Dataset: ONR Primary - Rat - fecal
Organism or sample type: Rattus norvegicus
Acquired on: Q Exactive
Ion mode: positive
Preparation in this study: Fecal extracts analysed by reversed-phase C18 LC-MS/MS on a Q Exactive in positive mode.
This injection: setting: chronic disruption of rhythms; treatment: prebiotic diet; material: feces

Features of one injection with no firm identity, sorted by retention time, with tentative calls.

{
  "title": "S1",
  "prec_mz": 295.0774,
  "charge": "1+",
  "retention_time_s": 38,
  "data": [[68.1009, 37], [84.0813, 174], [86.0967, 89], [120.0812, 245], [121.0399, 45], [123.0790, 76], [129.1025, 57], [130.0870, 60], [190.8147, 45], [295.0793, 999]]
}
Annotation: Formula candidates: C9H15N2O9+ (score 0.79, explains 74%). If right, neutral C9H14N2O9, [M+H]+. If C9H15N2O9+: main product ions: 130.0870 C6H12NO2+, 129.1025 C6H13N2O+, 121.0399 C6H5N2O+, 120.0812 C8H10N+, 86.0967 C5H12N+, 84.0813 C5H10N+.

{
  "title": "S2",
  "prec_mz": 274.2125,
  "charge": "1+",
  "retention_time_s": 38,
  "data": [[69.0599, 48], [72.0812, 87, "C4H10N+"], [84.0810, 999, "C5H10N+"], [86.0968, 297, "C5H12N+"], [101.1074, 54, "C5H13N2+"], [129.0545, 51, "C6H9O3+"], [129.1023, 307, "C6H13N2O+"], [148.0206, 52], [232.9282, 345], [250.9396, 70], [274.2124, 106, "precursor"]]
}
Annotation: Likely formula C13H27N3O3 ([M+H]+, ion C13H28N3O3+).

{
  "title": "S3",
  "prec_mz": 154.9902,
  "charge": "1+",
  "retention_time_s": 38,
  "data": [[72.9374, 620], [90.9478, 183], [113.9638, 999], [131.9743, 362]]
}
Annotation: Likely inorganic or metal-containing ion.

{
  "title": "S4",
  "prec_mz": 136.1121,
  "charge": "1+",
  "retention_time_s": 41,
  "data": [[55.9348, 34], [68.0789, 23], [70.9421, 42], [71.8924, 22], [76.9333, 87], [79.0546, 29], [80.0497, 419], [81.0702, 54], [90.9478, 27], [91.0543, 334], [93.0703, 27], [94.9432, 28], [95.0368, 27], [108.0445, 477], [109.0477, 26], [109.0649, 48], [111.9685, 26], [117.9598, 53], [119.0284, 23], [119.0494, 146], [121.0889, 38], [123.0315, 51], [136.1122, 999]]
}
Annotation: Composition C9H14N+; not identified further.

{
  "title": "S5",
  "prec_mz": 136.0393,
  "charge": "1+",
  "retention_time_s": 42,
  "data": [[70.9422, 23], [76.9331, 28], [80.0497, 326, "C5H6N+"], [91.0543, 145], [108.0445, 530, "C6H6NO+"], [117.9592, 54], [119.0488, 78], [121.0886, 22], [123.0314, 62, "C6H5NO2+•"], [136.0393, 999, "precursor"]]
}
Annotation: Likely 5-Aminosalicylic acid, Nc1ccc(O)c(C(=O)O)c1 (C7H7NO3, [M+H-H2O]+).
Structure candidates for C7H7NO3 [M+H-H2O]+, most likely first: 5-Aminosalicylic acid, Nc1ccc(O)c(C(=O)O)c1: 90%; something else: 10%

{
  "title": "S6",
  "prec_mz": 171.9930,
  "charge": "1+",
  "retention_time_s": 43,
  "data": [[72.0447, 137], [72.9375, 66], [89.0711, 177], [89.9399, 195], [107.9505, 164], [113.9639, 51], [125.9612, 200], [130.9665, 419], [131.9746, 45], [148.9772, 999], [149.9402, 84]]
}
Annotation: Likely inorganic or metal-containing ion.

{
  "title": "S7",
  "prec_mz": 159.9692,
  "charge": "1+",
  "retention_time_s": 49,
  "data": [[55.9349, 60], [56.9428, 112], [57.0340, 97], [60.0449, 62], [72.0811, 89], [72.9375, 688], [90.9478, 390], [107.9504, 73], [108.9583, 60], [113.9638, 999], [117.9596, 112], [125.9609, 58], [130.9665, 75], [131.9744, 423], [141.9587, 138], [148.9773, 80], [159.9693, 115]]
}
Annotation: Likely inorganic or metal-containing ion.

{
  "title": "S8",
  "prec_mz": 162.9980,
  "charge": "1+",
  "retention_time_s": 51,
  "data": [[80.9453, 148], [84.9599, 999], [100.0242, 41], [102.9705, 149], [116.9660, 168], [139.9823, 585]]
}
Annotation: Likely inorganic or metal-containing ion.
